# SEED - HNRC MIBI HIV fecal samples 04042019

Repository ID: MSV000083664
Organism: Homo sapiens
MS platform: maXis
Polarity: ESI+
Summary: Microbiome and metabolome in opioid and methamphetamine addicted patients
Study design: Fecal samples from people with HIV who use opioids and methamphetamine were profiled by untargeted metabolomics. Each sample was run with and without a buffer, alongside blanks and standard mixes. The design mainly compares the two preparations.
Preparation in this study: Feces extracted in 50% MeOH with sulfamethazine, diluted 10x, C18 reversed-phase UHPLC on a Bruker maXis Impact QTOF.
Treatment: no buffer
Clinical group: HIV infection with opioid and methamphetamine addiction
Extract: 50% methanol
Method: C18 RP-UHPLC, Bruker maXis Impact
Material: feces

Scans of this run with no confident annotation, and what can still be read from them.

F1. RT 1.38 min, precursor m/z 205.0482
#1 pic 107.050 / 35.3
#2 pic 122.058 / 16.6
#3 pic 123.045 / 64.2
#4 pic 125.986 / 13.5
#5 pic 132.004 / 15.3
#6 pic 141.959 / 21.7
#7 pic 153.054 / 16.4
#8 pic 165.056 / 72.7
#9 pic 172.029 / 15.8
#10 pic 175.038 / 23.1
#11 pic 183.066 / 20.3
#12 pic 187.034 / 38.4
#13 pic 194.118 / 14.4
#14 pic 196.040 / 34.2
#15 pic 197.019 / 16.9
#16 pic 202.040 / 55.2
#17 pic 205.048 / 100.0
Ion C9H10NaO4+, likely [M+Na]+ of C9H10O4; structure open.

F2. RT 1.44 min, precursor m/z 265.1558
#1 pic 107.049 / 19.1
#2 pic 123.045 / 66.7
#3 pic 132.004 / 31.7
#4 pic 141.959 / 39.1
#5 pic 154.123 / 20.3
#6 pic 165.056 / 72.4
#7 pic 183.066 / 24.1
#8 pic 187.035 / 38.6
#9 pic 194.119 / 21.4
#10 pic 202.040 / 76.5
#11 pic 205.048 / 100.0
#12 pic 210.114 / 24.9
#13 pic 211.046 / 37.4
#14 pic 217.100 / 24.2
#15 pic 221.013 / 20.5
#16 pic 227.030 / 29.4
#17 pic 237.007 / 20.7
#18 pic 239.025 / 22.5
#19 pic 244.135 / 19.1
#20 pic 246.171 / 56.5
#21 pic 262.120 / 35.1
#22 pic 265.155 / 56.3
The ion is C14H21N2O3+. A better scan would help confirm this. Some main peaks are unassigned, so the spectrum may be mixed.

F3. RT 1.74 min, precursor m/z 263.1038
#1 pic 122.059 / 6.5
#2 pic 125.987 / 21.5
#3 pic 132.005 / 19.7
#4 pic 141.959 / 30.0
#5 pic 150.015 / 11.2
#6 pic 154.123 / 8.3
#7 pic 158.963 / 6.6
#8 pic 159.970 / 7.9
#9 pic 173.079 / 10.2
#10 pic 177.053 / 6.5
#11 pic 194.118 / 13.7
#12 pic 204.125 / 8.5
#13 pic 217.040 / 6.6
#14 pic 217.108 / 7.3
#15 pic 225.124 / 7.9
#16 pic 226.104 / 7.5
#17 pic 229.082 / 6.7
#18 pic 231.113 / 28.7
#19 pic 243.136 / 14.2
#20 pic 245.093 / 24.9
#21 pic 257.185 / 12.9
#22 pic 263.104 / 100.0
Best ion formula, uncertain: C13H15N2O4+. A better scan would help confirm this.

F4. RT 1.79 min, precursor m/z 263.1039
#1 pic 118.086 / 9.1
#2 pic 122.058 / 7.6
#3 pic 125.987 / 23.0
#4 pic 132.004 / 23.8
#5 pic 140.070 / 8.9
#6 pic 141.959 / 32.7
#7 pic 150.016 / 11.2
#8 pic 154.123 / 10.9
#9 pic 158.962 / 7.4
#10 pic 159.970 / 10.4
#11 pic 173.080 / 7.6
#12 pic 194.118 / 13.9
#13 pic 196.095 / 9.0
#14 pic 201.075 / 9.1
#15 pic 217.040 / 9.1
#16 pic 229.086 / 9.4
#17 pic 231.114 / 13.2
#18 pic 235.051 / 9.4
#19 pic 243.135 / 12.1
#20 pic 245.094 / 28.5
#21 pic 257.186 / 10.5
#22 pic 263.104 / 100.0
Best ion formula, uncertain: C13H15N2O4+. A better scan would help confirm this.

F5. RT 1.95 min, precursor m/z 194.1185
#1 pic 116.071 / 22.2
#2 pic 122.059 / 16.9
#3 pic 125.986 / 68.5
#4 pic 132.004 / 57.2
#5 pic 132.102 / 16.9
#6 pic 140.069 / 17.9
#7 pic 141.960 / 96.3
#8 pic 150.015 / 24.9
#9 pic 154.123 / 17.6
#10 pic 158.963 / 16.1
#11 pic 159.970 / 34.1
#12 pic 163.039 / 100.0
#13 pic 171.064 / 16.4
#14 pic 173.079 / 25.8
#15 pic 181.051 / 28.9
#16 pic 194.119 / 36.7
Mass differences fit C6H6 to 116.071. Fragments with one fitting formula: 116.071 C5H10NO2+.

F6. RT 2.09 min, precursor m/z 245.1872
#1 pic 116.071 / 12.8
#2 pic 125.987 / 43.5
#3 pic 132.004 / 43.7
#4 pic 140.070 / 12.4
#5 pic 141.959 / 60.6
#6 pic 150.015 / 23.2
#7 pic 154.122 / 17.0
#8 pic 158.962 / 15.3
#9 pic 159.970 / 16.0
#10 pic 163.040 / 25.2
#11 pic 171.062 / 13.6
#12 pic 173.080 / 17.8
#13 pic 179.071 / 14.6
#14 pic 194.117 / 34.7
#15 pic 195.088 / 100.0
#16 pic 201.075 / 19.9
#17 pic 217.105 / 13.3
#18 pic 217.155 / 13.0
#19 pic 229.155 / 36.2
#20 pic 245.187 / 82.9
Best ion formula, uncertain: C12H25N2O3+. A better scan would help confirm this. Some main peaks are unassigned, so the spectrum may be mixed.

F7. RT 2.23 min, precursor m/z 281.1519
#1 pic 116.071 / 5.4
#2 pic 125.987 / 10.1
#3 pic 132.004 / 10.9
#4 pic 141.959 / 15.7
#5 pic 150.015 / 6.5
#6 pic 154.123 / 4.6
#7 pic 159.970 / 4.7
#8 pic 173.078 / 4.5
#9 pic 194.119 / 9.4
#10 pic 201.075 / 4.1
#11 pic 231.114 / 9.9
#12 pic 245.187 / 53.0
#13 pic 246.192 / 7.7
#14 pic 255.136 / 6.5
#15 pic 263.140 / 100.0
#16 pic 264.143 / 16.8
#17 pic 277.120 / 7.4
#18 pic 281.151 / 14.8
Mass differences fit H2O to 263.140. Fragments with one fitting formula: 116.071 C5H10NO2+.

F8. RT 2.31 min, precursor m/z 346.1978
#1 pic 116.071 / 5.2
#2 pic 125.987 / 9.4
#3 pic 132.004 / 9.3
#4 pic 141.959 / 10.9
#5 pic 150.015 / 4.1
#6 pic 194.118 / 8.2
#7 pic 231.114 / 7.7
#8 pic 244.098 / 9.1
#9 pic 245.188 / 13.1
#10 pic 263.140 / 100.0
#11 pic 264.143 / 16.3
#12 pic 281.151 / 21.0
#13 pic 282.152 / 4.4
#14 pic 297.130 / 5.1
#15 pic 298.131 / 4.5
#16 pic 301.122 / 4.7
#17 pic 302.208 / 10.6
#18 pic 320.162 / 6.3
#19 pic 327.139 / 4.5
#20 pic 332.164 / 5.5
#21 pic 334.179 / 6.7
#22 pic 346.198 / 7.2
Ion C15H28N3O6+, likely [M+H]+ of C15H27N3O6; structure open. A better scan would help confirm this. Estimated probability 0.92.
Candidates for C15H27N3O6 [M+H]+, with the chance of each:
  Asp-Val-Leu, CC(C)CC(NC(=O)C(NC(=O)C(N)CC(=O)O)C(C)C)C(=O)O: 0.16
  Asp-Val-Ile, CCC(C)C(NC(=O)C(NC(=O)C(N)CC(=O)O)C(C)C)C(=O)O: 0.07
  other: 0.77
Peak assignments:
  346.198 C15H28N3O6+ (precursor)
  302.208 C14H28N3O4+
  281.151 C14H21N2O4+
  263.140 C14H19N2O3+
  245.188 C12H25N2O3+
  231.114 C13H15N2O2+
  194.118 C11H16NO2+
  116.071 C5H10NO2+

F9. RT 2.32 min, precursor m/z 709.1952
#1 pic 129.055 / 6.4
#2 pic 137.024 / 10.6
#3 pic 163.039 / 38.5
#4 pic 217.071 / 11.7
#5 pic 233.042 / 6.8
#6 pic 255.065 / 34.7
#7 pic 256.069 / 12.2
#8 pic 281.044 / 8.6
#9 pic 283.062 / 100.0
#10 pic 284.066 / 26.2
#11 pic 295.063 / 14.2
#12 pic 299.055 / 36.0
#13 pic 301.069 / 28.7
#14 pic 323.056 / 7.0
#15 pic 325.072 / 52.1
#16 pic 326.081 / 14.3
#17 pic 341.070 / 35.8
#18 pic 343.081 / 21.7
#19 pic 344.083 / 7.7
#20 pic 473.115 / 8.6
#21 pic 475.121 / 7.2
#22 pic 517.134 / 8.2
Ion C32H37O18+, likely [M+H]+ of C32H36O18; structure open. Estimated probability 0.80.
Peak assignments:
  517.134 C25H25O12+
  475.121 C23H23O11+
  473.115 C16H25O16+
  343.081 C18H15O7+
  325.072 C18H13O6+
  323.056 C18H11O6+
  299.055 C16H11O6+
  295.063 C17H11O5+
  283.062 C16H11O5+
  281.044 C16H9O5+
  255.065 C15H11O4+
  217.071 C9H13O6+
  163.039 C9H7O3+
  137.024 C7H5O3+
  129.055 C6H9O3+

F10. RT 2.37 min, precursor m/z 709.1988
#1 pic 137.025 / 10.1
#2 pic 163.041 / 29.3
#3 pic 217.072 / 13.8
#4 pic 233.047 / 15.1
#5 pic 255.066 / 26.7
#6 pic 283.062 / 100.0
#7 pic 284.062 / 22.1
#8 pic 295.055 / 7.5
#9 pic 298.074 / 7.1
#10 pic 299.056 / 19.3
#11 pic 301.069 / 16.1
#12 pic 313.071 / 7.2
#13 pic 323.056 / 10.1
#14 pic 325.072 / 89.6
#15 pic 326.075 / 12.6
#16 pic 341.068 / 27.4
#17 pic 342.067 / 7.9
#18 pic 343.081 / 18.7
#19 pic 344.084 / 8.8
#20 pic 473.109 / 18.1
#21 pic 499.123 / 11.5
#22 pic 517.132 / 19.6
Ion C32H37O18+, likely [M+H]+ of C32H36O18; structure open. Estimated probability 0.80.
Peak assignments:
  517.132 C25H25O12+
  499.123 C25H23O11+
  473.109 C23H21O11+
  343.081 C18H15O7+
  341.068 C18H13O7+
  325.072 C18H13O6+
  323.056 C18H11O6+
  313.071 C17H13O6+
  299.056 C16H11O6+
  283.062 C16H11O5+
  255.066 C15H11O4+
  233.047 C12H9O5+
  217.072 C9H13O6+
  163.041 C9H7O3+
  137.025 C7H5O3+

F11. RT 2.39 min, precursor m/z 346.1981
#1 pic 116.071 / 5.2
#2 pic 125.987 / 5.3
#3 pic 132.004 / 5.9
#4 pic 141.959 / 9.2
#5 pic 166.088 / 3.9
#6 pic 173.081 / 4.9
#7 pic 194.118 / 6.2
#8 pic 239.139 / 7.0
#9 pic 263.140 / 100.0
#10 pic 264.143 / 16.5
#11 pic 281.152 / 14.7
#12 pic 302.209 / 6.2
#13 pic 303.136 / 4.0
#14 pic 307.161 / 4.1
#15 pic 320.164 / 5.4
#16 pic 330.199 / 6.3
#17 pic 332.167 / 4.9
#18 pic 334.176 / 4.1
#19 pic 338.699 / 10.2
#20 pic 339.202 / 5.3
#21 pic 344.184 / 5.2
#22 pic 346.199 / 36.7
Ion C15H28N3O6+, likely [M+H]+ of C15H27N3O6; structure open. Class: Polypeptides. A better scan would help confirm this. Estimated probability 0.93.
Candidates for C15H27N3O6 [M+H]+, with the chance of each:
  Asp-Val-Leu, CC(C)CC(NC(=O)C(NC(=O)C(N)CC(=O)O)C(C)C)C(=O)O: 0.16
  Asp-Val-Ile, CCC(C)C(NC(=O)C(NC(=O)C(N)CC(=O)O)C(C)C)C(=O)O: 0.07
  other: 0.77
Peak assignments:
  346.199 C15H28N3O6+ (precursor)
  302.209 C14H28N3O4+
  281.152 C14H21N2O4+
  263.140 C14H19N2O3+
  239.139 C12H19N2O3+
  194.118 C11H16NO2+
  173.081 C8H13O4+
  116.071 C5H10NO2+

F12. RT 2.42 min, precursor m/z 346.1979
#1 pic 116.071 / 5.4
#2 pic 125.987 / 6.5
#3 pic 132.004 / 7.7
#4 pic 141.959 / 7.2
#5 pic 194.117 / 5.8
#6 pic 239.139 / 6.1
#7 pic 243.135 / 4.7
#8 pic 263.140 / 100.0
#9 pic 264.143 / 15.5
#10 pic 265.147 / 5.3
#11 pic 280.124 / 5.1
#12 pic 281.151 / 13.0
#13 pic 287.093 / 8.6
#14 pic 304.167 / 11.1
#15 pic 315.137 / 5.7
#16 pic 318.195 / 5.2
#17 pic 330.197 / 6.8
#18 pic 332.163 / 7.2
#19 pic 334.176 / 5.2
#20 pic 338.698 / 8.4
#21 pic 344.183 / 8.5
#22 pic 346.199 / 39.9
Ion C15H28N3O6+, likely [M+H]+ of C15H27N3O6; structure open. Class: Polypeptides. A better scan would help confirm this. Estimated probability 0.89.
Candidates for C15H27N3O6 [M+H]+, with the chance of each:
  Asp-Val-Leu, CC(C)CC(NC(=O)C(NC(=O)C(N)CC(=O)O)C(C)C)C(=O)O: 0.14
  Asp-Val-Ile, CCC(C)C(NC(=O)C(NC(=O)C(N)CC(=O)O)C(C)C)C(=O)O: 0.07
  other: 0.79
Peak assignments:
  346.199 C15H28N3O6+ (precursor)
  281.151 C14H21N2O4+
  263.140 C14H19N2O3+
  243.135 C11H19N2O4+
  239.139 C12H19N2O3+
  194.117 C11H16NO2+
  116.071 C5H10NO2+

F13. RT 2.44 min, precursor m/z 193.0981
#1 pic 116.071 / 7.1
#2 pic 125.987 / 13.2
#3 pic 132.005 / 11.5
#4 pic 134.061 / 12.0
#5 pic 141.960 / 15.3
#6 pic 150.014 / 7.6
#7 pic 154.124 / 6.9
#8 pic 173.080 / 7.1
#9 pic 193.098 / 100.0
The ion is C10H13N2O2+. A better scan would help confirm this.

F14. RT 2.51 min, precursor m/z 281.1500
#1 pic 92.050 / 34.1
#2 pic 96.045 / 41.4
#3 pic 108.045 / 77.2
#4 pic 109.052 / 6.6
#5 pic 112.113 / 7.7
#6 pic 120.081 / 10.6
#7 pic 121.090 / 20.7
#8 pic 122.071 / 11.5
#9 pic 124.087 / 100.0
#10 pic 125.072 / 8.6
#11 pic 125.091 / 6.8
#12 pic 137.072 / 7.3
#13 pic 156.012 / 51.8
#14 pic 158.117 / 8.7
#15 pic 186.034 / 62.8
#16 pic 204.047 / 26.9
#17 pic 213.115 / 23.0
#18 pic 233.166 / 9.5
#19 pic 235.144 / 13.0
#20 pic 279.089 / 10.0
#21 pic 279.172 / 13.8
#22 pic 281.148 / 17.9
Mass differences fit CH2O2 to 235.144. Candidate ion formulas, none certain: C14H21N2O4+ (score 0.67, explains 65%). If right, neutral C14H20N2O4, [M+H]+. Assuming C14H21N2O4+: main product ions: 235.144 C13H19N2O2+, 158.117 C8H16NO2+, 137.072 C7H9N2O+, 125.072 C6H9N2O+, 120.081 C8H10N+, 112.113 C7H14N+, 108.045 C6H6NO+, 96.045 C5H6NO+, 92.050 C6H6N+.

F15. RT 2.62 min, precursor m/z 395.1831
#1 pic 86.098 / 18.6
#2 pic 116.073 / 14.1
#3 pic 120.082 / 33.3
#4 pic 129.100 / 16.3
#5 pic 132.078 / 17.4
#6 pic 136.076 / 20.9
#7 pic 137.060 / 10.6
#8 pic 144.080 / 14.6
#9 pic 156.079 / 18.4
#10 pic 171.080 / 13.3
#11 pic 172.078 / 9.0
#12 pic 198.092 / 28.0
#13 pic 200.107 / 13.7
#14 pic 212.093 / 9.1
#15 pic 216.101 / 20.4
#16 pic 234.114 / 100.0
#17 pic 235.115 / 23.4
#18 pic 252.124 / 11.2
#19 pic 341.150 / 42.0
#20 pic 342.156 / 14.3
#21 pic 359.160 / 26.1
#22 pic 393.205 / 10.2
Ion C19H27N2O7+, likely [M+H]+ of C19H26N2O7; structure open. Class: Carboxylic acids and derivatives. A better scan would help confirm this. Estimated probability 0.87.
Peak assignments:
  359.160 C19H23N2O5+
  341.150 C19H21N2O4+
  252.124 C13H18NO4+
  234.114 C13H16NO3+
  216.101 C13H14NO2+
  212.093 C10H14NO4+
  200.107 C13H14NO+
  198.092 C13H12NO+
  172.078 C11H10NO+
  171.080 C12H11O+
  144.080 C10H10N+
  137.060 C8H9O2+
  136.076 C8H10NO+
  120.082 C8H10N+
  86.098 C5H12N+

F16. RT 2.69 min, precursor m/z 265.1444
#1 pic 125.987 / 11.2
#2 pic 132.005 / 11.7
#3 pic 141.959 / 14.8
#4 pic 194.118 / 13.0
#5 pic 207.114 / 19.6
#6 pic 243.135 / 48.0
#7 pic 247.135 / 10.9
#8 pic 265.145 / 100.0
The ion is C15H21O4+. A better scan would help confirm this. Some main peaks are unassigned, so the spectrum may be mixed.

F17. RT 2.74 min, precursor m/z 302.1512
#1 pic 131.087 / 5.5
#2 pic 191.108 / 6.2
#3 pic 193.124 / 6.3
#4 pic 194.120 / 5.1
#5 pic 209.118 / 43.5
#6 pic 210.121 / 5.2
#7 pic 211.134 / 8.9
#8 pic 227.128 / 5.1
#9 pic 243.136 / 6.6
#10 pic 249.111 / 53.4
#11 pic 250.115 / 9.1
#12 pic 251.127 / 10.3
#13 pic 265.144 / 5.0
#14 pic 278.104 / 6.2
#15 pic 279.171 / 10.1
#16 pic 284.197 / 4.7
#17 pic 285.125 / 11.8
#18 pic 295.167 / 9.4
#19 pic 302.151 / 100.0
Tentatively trp-pro, NC(Cc1c[nH]c2ccccc12)C(=O)N1CCCC1C(=O)O or a related isomer (C16H19N3O3, [M+H]+). A better scan would help confirm this. Estimated probability 0.69.
Candidates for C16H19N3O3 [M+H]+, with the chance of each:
  trp-pro, NC(Cc1c[nH]c2ccccc12)C(=O)N1CCCC1C(=O)O: 0.30
  NC(Cc1cc2ccccc2[nH]1)C(=O)N1CCCC1C(=O)O: 0.03
  other: 0.67
Peak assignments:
  302.151 C16H20N3O3+ (precursor)
  285.125 C16H17N2O3+
  209.118 C12H17O3+
  194.120 C11H16NO2+
  193.124 C12H17O2+
  191.108 C12H15O2+
  131.087 C10H11+

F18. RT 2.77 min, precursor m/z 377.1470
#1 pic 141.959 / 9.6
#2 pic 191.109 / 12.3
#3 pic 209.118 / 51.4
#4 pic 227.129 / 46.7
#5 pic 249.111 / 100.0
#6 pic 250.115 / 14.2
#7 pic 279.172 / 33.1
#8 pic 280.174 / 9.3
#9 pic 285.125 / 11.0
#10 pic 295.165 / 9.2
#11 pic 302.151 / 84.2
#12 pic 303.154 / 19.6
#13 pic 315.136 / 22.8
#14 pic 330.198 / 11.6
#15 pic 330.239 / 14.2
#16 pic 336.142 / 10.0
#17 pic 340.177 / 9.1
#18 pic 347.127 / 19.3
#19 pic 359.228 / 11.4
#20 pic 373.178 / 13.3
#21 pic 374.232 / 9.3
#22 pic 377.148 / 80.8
[M+H]+ of C17H20N4O6; best candidate, uncertain: Riboflavin, Cc1cc2nc3c(=O)[nH]c(=O)nc-3n(CC(O)C(O)C(O)CO)c2cc1C. Class: Pteridines and derivatives. A better scan would help confirm this. Estimated probability 0.64.
Candidates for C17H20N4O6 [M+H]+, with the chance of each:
  Riboflavin, Cc1cc2nc3c(=O)[nH]c(=O)nc-3n(CC(O)C(O)C(O)CO)c2cc1C: 0.64
  Cc1cccc2c1nc1c(=O)n(C)c(=O)nc-1n2CC(O)C(O)C(O)CO: 0.07
  Cc1cc2nc3[nH]c(=O)n(CC(O)C(O)C(O)CO)c(=O)c3nc2cc1C: 0.06
  Cc1cc2nc(-c3nnco3)c(=O)n(CC(O)C(O)C(O)CO)c2cc1C: 0.05
  other: 0.18
Peak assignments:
  377.148 C17H21N4O6+ (precursor)
  302.151 C16H20N3O3+
  285.125 C16H17N2O3+
  209.118 C12H17O3+
  191.109 C12H15O2+

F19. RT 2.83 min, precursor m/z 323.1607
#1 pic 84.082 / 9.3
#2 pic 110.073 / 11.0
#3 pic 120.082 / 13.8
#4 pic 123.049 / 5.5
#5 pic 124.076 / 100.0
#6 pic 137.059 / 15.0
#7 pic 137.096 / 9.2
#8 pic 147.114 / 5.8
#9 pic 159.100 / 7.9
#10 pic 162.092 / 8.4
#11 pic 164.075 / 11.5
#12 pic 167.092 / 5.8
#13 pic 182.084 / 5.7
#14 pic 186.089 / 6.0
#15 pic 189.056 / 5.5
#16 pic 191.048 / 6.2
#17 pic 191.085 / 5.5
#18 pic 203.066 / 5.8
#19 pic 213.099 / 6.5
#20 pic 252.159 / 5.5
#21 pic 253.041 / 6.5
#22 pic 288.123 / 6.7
The ion is C16H23N2O5+. A better scan would help confirm this. Estimated probability 0.96.
Peak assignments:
  288.123 C16H18NO4+
  252.159 C14H22NO3+
  203.066 C7H11N2O5+
  191.085 C15H11+
  191.048 C9H7N2O3+
  189.056 C11H9O3+
  182.084 C9H12NO3+
  167.092 C6H15O5+
  162.092 C10H12NO+
  147.114 C6H15N2O2+
  137.096 C9H13O+
  137.059 C8H9O2+
  124.076 C7H10NO+
  120.082 C8H10N+
  84.082 C5H10N+

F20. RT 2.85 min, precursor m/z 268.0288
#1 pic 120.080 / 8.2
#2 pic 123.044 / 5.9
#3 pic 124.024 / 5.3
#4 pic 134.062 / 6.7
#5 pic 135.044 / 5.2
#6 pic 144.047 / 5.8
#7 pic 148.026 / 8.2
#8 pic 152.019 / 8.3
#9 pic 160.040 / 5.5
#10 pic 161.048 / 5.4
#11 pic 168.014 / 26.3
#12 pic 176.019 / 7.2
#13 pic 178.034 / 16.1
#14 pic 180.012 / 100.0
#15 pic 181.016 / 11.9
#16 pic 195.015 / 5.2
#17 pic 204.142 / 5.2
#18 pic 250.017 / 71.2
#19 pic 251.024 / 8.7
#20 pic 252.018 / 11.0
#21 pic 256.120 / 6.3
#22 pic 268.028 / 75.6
Candidate ion formulas, none certain: C11H10NO5S+ (score 0.50, explains 77%).

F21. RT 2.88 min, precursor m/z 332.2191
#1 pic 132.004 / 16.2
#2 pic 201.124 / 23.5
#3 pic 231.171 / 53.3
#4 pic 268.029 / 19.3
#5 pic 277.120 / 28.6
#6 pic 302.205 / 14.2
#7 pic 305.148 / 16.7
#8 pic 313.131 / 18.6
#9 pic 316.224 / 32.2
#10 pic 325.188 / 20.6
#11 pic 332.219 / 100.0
Best ion formula, uncertain: C15H30N3O5+. A better scan would help confirm this.

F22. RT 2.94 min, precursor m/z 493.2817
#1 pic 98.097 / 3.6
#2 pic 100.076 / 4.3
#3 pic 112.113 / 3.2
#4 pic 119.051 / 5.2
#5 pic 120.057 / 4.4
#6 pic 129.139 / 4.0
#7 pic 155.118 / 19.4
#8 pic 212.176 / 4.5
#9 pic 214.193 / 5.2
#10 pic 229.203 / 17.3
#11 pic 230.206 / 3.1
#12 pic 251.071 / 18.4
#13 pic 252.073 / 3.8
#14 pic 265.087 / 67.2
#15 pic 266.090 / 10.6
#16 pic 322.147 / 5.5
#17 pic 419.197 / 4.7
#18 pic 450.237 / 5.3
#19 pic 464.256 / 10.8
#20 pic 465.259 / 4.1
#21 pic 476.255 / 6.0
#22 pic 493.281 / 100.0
Tentatively O=C1C2c3cc(ccc3OC2c2ccc(O)cc2)C2CC(O)=NCCCN1CCCCNCCCN2 or a related isomer (C28H36N4O4, [M+H]+). Estimated probability 0.51.
Candidates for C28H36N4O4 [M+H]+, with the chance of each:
  O=C1C2c3cc(ccc3OC2c2ccc(O)cc2)C2CC(O)=NCCCN1CCCCNCCCN2: 0.35
  O=C1CC2NCCCNCCCCN(CCCN1)C(=O)C=Cc1ccc(O)c(c1)Oc1ccc2cc1: 0.12
  O=C1CC2NCCCNCCCCN(CCCN1)C(=O)C1c3c(cccc32)OC1c1ccc(O)cc1: 0.11
  O=C1CC2NCCCCNCCCN(CCCN1)C(=O)C1c3cc2ccc3OC1c1ccc(O)cc1: 0.06
  other: 0.36
Peak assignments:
  493.281 C28H37N4O4+ (precursor)
  476.255 C28H34N3O4+
  464.256 C27H34N3O4+
  450.237 C26H32N3O4+
  419.197 C25H27N2O4+
  322.147 C20H20NO3+
  265.087 C17H13O3+
  251.071 C16H11O3+
  229.203 C11H25N4O+
  214.193 C11H24N3O+
  212.176 C11H22N3O+
  155.118 C8H15N2O+
  129.139 C7H17N2+
  120.057 C6H6N3+
  119.051 C8H7O+
  112.113 C7H14N+
  100.076 C5H10NO+
  98.097 C6H12N+
